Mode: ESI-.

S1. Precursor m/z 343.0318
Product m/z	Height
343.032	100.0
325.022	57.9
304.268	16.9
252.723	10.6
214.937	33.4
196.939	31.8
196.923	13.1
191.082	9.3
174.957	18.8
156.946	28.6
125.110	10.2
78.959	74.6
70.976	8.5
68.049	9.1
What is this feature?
Reads as inorganic or metal-containing ion. The spectrum may be mixed. Retention time: 13.5 min. Energy setting: 40.

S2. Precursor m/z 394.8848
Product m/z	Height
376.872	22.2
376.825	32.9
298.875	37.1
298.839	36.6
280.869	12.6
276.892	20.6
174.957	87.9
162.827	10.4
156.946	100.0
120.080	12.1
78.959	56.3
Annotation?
Reads as inorganic or metal-containing ion. The spectrum may be mixed. Retention time: 13.4 min. Energy setting: 40.

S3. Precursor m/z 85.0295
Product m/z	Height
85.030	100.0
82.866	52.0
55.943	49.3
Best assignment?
Ion formula C4H5O2-; adduct and structure open. Possibly formed in the source. Some main peaks are unassigned, so the spectrum may be mixed. The spectrum may be mixed. Retention time: 13.5 min. Energy setting: 40.

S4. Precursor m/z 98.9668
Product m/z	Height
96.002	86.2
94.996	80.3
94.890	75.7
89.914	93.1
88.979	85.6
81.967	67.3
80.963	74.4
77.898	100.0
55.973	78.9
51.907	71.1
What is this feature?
Reads as inorganic or metal-containing ion. Retention time: 13.5 min. Energy setting: 40.

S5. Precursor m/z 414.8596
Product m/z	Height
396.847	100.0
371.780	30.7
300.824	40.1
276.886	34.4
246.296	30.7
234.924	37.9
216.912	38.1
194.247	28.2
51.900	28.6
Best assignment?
Reads as inorganic or metal-containing ion. Retention time: 13.5 min. Energy setting: 40.

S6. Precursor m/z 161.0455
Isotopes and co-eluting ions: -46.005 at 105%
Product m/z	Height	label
161.047	89.7	C6H9O5- (precursor)
143.996	34.8
131.035	51.7	C5H7O4-
115.921	100.0
85.029	89.6	C4H5O2-
73.029	51.0	C3H5O2-
72.970	47.3
71.014	56.2	C3H3O2-
60.993	68.3	CHO3-
59.014	100.0	C2H3O2-
57.034	42.0	C3H5O-
Identity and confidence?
Ion formula C6H9O5-; adduct and structure open. Retention time: 13.4 min. Energy setting: 40.

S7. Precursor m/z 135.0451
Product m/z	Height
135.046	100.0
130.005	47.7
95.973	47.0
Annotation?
Ion formula C8H7O2-; adduct and structure open. A better scan would help confirm this. The spectrum may be mixed. Retention time: 13.5 min. Energy setting: 40.

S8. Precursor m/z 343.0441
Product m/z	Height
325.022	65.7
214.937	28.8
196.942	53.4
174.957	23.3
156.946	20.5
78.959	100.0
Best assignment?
Reads as inorganic or metal-containing ion. The spectrum may be mixed. Retention time: 13.5 min. Energy setting: 40.

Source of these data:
Mass spectrometer: Thermo Q Exactive HF-X Orbitrap
Method: negative ion data-dependent MS/MS
Run type: pooled QC
This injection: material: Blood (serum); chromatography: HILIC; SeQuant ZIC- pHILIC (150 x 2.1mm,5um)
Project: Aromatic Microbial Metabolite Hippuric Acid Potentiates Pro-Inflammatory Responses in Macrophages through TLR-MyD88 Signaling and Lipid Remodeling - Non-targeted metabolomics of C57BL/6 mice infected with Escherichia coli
